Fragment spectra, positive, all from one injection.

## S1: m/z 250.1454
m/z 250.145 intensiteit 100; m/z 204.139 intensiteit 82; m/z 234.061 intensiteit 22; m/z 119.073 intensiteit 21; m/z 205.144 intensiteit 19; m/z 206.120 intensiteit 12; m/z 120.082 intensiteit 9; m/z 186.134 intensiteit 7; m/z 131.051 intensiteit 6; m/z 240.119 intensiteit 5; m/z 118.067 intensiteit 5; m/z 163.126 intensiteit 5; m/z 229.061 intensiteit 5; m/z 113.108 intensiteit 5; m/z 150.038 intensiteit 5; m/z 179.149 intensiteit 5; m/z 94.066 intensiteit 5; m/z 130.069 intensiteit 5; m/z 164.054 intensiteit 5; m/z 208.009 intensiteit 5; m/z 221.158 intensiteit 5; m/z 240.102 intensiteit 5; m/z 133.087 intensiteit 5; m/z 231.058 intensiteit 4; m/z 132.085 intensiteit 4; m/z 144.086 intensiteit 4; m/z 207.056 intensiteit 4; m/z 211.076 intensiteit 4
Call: Fragment formulas: 204.139 C13H18NO+, 131.051 C9H7O+, 120.082 C8H10N+, 118.067 C8H8N+. Tentative composition C14H20NO3+. tR 142 s.

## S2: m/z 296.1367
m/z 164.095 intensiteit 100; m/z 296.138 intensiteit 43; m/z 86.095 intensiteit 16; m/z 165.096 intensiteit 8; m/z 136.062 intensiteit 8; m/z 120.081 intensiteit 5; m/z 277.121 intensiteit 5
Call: Tentatively N6,N6-Dimethyladenosine, CN(C)c1ncnc2c1ncn2C1OC(CO)C(O)C1O or a related isomer (C12H17N5O4, [M+H]+). Likely class: Purine nucleosides. tR 120 s.
Candidates for C12H17N5O4 [M+H]+, with the chance of each: n6-ethyladenosine, CCNc1ncnc2c1ncn2C1OC(CO)C(O)C1O: 0.30; N6,N6-Dimethyladenosine, CN(C)c1ncnc2c1ncn2C1OC(CO)C(O)C1O: 0.07; other: 0.63

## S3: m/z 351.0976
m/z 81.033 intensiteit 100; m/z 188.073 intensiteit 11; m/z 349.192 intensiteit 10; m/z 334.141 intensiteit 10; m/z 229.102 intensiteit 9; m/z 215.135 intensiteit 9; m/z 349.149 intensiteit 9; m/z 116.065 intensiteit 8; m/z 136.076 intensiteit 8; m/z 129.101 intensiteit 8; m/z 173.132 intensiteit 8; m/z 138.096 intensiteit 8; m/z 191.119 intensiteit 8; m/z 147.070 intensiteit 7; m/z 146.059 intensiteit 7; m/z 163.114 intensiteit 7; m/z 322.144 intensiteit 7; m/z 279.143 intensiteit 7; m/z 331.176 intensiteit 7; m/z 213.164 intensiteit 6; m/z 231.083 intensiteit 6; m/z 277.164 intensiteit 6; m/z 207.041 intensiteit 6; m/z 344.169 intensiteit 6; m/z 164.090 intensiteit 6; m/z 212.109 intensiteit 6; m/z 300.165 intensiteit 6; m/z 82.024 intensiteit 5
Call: Ion C16H19N2O5S+, likely [M+H]+ of C16H18N2O5S; structure open. This scan alone may not settle the call. tR 114 s.

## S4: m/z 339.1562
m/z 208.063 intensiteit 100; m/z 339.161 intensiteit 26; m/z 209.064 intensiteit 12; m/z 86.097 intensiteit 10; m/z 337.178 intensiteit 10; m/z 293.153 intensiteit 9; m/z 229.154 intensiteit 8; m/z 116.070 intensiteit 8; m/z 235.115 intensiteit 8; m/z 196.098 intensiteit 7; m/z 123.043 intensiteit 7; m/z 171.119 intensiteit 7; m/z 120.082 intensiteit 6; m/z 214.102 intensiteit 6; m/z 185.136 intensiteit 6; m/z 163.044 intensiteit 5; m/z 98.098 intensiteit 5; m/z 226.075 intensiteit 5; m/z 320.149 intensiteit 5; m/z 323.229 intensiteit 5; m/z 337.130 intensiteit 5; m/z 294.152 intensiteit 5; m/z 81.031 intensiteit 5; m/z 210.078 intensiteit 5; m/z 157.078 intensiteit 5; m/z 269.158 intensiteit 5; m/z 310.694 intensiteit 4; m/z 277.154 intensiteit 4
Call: Main product ions: 196.098 C10H14NO3+, 123.043 C7H7O2+, 116.070 C5H10NO2+, 86.097 C5H12N+. Tentative composition C16H23N2O6+. tR 188 s.

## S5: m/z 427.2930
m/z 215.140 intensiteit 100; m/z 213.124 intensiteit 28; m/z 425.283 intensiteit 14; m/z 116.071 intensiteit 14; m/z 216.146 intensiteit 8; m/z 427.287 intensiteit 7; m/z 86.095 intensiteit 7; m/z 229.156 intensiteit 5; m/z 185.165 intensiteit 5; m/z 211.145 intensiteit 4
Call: Ion C21H39N4O5+, likely [M+H]+ of C21H38N4O5; structure open. This scan alone may not settle the call. tR 161 s.

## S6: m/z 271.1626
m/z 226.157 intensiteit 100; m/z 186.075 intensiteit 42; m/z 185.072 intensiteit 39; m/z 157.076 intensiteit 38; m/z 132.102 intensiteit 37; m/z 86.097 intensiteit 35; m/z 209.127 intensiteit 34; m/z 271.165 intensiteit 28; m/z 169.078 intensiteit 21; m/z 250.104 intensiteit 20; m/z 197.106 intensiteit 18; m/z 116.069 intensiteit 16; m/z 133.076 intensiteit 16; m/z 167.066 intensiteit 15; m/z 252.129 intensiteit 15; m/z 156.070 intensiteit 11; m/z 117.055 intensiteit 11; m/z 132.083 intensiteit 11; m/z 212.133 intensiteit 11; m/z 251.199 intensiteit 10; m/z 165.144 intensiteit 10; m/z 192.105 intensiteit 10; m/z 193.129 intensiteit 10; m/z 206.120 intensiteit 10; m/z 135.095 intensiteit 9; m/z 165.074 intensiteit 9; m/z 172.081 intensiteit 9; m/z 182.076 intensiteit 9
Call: Small ions: 117.055 C5H9O3+, 116.069 C5H10NO2+, 86.097 C5H12N+. Possible markers: 86.097 (leucine or isoleucine immonium). tR 183 s.

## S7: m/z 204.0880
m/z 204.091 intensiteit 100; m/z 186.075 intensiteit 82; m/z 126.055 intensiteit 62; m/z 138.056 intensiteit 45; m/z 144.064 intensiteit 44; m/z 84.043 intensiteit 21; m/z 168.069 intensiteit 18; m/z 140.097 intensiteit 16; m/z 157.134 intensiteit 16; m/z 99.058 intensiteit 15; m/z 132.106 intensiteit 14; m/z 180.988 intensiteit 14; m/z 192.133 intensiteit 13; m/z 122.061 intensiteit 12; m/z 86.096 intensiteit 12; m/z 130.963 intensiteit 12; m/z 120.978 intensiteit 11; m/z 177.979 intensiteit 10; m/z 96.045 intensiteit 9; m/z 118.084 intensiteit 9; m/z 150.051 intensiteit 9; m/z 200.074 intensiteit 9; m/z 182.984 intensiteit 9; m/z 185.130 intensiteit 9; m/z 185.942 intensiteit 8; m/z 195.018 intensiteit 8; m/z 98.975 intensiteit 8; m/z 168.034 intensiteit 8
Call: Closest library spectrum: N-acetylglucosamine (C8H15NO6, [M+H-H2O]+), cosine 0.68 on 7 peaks; too weak to name it. Candidate ion formulas, none certain: C8H14NO5+, score 0.73. Small ions: 86.096 C5H12N+. tR 93 s.

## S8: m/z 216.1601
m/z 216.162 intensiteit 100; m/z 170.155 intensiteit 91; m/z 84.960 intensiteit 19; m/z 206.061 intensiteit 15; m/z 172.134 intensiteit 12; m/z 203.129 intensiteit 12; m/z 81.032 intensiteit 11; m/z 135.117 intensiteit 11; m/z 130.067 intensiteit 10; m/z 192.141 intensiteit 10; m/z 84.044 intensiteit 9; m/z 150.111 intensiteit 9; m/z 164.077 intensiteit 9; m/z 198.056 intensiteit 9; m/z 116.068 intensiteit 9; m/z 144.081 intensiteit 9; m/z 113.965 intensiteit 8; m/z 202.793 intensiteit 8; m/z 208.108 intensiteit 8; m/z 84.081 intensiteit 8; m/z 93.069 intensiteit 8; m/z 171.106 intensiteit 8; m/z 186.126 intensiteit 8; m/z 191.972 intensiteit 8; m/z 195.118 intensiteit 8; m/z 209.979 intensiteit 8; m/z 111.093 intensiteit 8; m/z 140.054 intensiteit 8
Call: Peaks explained: 172.134 C9H18NO2+, 170.155 C10H20NO+. Ion C11H22NO3+, likely [M+H]+ of C11H21NO3; structure open. tR 115 s.

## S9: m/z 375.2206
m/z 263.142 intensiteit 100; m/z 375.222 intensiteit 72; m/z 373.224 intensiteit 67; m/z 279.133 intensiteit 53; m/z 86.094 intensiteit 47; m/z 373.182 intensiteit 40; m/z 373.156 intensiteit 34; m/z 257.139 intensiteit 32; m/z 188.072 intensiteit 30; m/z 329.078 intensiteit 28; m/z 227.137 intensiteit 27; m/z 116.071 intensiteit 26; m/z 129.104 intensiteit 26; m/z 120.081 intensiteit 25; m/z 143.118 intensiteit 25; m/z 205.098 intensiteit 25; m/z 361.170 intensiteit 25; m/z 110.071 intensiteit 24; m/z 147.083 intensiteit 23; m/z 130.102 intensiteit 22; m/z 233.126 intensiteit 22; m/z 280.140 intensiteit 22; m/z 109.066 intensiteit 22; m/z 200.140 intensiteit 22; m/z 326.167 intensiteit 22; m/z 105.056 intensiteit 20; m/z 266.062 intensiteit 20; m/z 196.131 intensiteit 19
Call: Tentative composition C16H31N4O6+. This spectrum alone may not be enough to confirm it. tR 181 s.

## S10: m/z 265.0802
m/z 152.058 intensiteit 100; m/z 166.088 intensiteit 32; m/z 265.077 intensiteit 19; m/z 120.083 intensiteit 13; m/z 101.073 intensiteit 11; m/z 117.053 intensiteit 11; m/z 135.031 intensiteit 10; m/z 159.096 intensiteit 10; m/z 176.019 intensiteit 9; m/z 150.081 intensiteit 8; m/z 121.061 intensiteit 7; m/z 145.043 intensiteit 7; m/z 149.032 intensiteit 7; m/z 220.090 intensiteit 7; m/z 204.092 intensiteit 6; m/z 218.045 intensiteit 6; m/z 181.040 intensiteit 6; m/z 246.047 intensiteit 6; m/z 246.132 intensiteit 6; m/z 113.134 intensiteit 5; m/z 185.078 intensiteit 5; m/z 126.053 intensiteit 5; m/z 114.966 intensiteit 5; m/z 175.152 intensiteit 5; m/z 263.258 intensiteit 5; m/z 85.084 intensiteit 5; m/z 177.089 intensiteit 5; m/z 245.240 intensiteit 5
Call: Tentative composition C10H14N2NaO5+. This ion alone may not settle the call. tR 72 s.

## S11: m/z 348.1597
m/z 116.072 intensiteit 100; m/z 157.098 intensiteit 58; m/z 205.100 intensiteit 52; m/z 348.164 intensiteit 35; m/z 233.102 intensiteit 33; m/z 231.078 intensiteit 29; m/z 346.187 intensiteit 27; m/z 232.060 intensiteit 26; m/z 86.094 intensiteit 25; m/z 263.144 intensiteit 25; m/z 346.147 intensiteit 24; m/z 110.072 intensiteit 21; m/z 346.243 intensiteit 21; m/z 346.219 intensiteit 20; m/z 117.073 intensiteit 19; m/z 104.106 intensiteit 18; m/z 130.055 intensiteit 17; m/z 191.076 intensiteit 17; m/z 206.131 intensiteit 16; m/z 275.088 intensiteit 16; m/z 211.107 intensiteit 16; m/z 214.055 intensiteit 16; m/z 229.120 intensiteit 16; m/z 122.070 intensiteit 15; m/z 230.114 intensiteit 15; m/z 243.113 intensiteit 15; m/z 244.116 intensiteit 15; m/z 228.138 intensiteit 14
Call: Small ions: 104.106 C5H14NO+. Possible markers: 104.106 (choline). tR 140 s.

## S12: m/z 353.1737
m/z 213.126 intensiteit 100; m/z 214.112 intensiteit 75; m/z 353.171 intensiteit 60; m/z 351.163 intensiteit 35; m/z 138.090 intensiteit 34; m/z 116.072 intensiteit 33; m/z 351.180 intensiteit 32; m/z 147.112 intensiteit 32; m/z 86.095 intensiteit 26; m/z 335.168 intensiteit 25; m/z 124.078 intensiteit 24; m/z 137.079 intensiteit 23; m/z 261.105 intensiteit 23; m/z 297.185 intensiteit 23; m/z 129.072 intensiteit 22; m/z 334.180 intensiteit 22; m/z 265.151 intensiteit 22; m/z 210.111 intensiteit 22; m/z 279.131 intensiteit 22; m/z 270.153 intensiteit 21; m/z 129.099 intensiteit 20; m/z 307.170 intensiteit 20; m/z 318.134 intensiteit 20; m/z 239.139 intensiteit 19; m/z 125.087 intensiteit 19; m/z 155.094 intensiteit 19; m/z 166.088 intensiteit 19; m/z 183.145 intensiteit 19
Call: Mass differences fit H2O + NH3 to 318.134, CH2O2 to 307.170. Small ions: 147.112 C6H15N2O2+, 86.095 C5H12N+. Possible markers: 86.095 (leucine or isoleucine immonium). tR 166 s.

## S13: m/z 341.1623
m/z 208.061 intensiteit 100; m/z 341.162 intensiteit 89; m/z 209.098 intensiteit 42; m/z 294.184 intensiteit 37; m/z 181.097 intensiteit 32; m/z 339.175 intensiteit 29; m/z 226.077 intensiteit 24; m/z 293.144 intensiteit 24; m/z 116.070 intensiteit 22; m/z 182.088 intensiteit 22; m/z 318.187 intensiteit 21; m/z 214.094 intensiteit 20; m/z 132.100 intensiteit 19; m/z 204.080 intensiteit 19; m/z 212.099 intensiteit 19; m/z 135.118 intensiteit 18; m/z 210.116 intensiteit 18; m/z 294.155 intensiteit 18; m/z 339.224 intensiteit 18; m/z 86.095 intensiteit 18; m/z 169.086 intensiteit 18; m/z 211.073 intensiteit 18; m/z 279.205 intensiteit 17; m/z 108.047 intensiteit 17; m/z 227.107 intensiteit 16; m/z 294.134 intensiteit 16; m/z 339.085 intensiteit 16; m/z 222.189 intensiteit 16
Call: Small ions: 135.118 C10H15+, 116.070 C5H10NO2+, 86.095 C5H12N+. Possible markers: 86.095 (leucine or isoleucine immonium). tR 178 s.

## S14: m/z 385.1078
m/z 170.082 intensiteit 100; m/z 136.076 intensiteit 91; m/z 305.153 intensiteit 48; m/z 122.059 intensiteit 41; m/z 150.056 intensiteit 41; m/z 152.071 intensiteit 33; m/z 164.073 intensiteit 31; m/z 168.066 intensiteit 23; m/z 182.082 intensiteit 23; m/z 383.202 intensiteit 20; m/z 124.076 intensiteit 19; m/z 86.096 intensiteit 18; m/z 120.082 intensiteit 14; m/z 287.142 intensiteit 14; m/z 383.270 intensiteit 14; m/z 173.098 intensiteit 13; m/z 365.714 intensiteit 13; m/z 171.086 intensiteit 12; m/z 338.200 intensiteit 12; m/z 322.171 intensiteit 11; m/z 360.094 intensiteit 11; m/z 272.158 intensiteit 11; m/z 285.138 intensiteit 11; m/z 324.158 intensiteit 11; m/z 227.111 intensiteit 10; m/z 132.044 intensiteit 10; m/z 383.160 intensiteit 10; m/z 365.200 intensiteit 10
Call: Mass differences fit SO3 to 305.153. Small ions: 86.096 C5H12N+. Possible markers: 86.096 (leucine or isoleucine immonium). tR 138 s.

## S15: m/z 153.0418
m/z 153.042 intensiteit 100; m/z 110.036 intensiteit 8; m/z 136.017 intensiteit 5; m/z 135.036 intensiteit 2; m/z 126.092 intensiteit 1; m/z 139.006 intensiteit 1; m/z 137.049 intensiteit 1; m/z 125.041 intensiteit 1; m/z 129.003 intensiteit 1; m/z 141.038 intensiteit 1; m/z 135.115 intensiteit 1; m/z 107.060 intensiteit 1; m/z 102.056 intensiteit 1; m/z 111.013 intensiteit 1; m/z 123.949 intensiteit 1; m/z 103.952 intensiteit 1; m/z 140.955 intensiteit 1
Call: Ion C5H5N4O2+, likely [M+H]+ of C5H4N4O2; structure open. tR 28 s.

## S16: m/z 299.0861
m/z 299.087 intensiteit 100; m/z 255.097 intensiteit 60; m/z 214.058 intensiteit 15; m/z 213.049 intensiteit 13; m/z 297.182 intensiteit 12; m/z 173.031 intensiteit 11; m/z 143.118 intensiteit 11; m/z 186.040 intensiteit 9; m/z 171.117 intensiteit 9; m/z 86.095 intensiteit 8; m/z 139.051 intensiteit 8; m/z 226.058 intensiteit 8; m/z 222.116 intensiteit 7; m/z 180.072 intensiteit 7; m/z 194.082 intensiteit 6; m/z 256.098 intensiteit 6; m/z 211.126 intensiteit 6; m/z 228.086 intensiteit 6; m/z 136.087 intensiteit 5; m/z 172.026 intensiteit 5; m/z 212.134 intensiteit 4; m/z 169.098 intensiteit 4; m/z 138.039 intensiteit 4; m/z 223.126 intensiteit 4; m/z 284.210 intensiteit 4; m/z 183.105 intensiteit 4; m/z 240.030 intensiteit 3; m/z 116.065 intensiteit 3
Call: Candidate ion formulas, none certain: C12H15N2O7+, score 0.15. Mass differences fit CO2 to 255.097. Small ions: 86.095 C5H12N+. tR 168 s.

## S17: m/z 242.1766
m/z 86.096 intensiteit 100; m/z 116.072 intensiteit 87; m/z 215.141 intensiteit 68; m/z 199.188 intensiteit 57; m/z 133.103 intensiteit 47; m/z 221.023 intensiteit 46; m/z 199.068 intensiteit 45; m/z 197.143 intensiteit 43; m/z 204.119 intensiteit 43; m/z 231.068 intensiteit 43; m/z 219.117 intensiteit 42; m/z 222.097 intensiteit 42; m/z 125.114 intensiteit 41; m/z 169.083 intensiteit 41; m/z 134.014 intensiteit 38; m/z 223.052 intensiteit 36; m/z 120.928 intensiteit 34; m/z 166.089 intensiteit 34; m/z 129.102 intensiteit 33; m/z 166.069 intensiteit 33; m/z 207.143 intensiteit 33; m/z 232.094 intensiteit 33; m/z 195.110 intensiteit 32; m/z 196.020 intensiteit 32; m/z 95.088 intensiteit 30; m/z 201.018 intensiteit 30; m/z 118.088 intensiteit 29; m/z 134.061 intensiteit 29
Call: Small ions: 118.088 C5H12NO2+, 116.072 C5H10NO2+, 86.096 C5H12N+. Possible markers: 86.096 (leucine or isoleucine immonium). tR 140 s.

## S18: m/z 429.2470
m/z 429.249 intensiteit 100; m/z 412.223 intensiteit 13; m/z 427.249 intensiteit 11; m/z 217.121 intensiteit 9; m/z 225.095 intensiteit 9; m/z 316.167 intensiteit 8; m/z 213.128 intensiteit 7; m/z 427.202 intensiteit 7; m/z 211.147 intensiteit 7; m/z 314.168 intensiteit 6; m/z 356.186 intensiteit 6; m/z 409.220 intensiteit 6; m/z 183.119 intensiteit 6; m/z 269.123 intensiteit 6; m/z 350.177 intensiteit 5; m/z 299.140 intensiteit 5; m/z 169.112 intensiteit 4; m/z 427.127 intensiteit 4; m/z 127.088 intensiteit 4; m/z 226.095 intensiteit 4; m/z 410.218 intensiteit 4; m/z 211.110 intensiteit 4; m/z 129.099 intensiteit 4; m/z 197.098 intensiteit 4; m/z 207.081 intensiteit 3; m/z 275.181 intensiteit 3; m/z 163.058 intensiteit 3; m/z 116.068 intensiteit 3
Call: Mass differences fit NH3 to 412.223. Small ions: 127.088 C6H11N2O+. tR 123 s.

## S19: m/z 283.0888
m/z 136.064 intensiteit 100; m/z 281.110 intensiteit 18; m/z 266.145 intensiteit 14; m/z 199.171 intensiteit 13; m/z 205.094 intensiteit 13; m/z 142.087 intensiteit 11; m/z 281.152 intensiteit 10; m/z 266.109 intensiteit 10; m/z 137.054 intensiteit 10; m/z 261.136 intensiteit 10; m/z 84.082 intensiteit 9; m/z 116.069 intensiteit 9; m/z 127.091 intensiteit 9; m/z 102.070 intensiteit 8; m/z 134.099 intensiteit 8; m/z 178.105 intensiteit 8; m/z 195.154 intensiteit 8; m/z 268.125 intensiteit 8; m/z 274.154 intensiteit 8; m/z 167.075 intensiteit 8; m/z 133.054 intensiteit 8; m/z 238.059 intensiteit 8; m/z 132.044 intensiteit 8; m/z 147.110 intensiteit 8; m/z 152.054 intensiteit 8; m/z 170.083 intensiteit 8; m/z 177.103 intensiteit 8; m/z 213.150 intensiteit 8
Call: Small ions: 116.069 C5H10NO2+, 84.082 C5H10N+. tR 111 s.

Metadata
Sample origin: Mus musculus
MS platform: maXis
Health: NASH, obese, no b or t cells
Method: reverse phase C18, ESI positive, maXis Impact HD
Genotype: Rag1 knockout
Treatment: high-fat diet
Time: 11 months
Strain: C57Bl/6
Material: feces
Antibiotics: none
Extract: ethanol-water (9:1)
Title: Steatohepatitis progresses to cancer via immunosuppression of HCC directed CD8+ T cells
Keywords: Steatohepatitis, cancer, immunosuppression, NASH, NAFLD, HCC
